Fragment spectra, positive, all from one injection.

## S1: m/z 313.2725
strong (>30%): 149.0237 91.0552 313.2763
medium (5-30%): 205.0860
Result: The ion is C19H37O3+. This scan alone may not settle the call. RT 7.9 min.

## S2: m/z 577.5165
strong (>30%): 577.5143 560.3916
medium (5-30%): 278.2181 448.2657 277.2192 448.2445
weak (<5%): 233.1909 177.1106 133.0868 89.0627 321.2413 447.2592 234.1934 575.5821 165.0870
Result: Tentative composition C37H69O4+. This ion alone may not settle the call. RT 8.0 min.

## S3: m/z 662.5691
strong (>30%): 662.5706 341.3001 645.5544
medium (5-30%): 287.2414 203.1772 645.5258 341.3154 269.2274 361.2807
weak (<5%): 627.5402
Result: The ion is C41H76NO5+. This scan alone may not settle the call. RT 8.0 min.

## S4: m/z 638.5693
strong (>30%): 339.2882 [C21H39O3+] 603.5299 638.5711 [C39H76NO5+ (precursor)]
medium (5-30%): 621.5488 [C39H73O5+ loss of NH3]
weak (<5%): 621.3082
Result: Likely formula C39H72O5 ([M+NH4]+, ion C39H76NO5+). This scan alone may not settle the call. (p = 0.93). RT 8.0 min.

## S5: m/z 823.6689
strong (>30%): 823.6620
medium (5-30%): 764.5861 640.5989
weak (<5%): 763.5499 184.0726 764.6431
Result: Tentative composition C46H93N2NaO6P+. RT 8.1 min.

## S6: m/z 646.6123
strong (>30%): 628.6035 [C42H78NO2+ loss of H2O]
medium (5-30%): 646.6111 [C42H80NO3+ (precursor)] 517.3624 264.2618 88.1141 262.2516 100.1129 [C6H14N+] 460.2839 239.1378 133.0844
weak (<5%): 132.1380 [C7H18NO+]
Result: Likely formula C42H79NO3 ([M+H]+, ion C42H80NO3+). This scan alone may not settle the call. (p = 0.93). RT 8.2 min.

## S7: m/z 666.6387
strong (>30%): 666.6358 [C42H84NO4+ (precursor)] 311.2937 [C20H39O2+]
medium (5-30%): 648.6310 [C42H82NO3+ loss of H2O] 649.4412 631.5557
weak (<5%): 133.0852 369.3375 [C23H45O3+] 551.5087 264.2671 605.4013 630.6019
Result: Tentative composition C42H84NO4+. (p = 0.64). RT 8.2 min.

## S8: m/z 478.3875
strong (>30%): 478.3866 [C29H52NO4+ (precursor)] 88.1126 [C5H14N+]
weak (<5%): 88.0749 [C4H10NO+]
Result: Tentative composition C29H52NO4+. (p = 0.79). RT 8.2 min.

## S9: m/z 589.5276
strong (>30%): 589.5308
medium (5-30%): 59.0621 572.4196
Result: The ion is C37H69N2O3+. This ion alone may not settle the call. RT 8.2 min.

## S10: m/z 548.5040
strong (>30%): 475.4128 [C31H55O3+ loss of C4H11N] 548.5021 [C35H66NO3+ (precursor)] 419.3511 [C27H47O3+]
medium (5-30%): 149.0601 [C9H9O2+] 107.0497 [C7H7O+] 167.0705 [C9H11O3+] 531.4750 [C35H63O3+ loss of NH3] 163.1095 531.4941
weak (<5%): 205.1195
Result: Tentatively Irganox 1076, CCCCCCCCCCCCCCCCCCOC(=O)CCc1cc(C(C)(C)C)c(O)c(C(C)(C)C)c1 or a related isomer (C35H62O3, [M+NH4]+). (p = 0.54). RT 8.3 min.
Ranked candidates for C35H62O3 [M+NH4]+: Irganox 1076, CCCCCCCCCCCCCCCCCCOC(=O)CCc1cc(C(C)(C)C)c(O)c(C(C)(C)C)c1 (54%) | octadecyl 3-(2,3-ditert-butyl-4-hydroxyphenyl)propanoate, CCCCCCCCCCCCCCCCCCOC(=O)CCc1ccc(O)c(C(C)(C)C)c1C(C)(C)C (3%) | none of these (43%)

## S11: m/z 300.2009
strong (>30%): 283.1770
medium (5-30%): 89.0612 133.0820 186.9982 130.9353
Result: Tentative composition C12H30NO7+. This spectrum alone may not be enough to confirm it. RT 8.3 min.

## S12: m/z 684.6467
strong (>30%): 684.6526 [C42H86NO5+ (precursor)] 666.6416 [C42H84NO4+ loss of H2O]
medium (5-30%): 648.6374 580.5320 88.1117 [C5H14N+] 282.2755 341.0193 429.0859 300.2897 [C18H38NO2+]
weak (<5%): 580.5510 426.3916 59.0602
Result: Probably Cer 42:0;O4, C42H85NO5, as [M+H]+. (p = 0.73). RT 8.4 min.

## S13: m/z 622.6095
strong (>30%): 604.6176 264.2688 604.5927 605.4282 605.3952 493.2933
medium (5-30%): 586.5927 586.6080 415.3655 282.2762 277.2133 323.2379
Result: Tentative composition C40H80NO3+. RT 8.5 min.

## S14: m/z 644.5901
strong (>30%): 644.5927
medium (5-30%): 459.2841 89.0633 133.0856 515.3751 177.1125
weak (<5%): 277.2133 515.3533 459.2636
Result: The ion is C40H79NNaO3+. This ion alone may not settle the call. RT 8.5 min.

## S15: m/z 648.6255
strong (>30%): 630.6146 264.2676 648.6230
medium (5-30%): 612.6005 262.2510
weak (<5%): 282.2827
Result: The ion is C42H82NO3+. This scan alone may not settle the call. RT 8.5 min.

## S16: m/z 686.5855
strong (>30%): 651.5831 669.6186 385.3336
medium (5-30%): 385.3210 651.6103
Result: Reads as inorganic or metal-containing ion. (p = 0.65). RT 8.5 min.

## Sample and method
Sample origin: Rattus norvegicus
Method: positive mode
Strain: low capacity runner (LCR)
Material: isolated skeletal muscle mitochondria (gastrocnemius)
Treatment: rest (no exercise)
Dataset: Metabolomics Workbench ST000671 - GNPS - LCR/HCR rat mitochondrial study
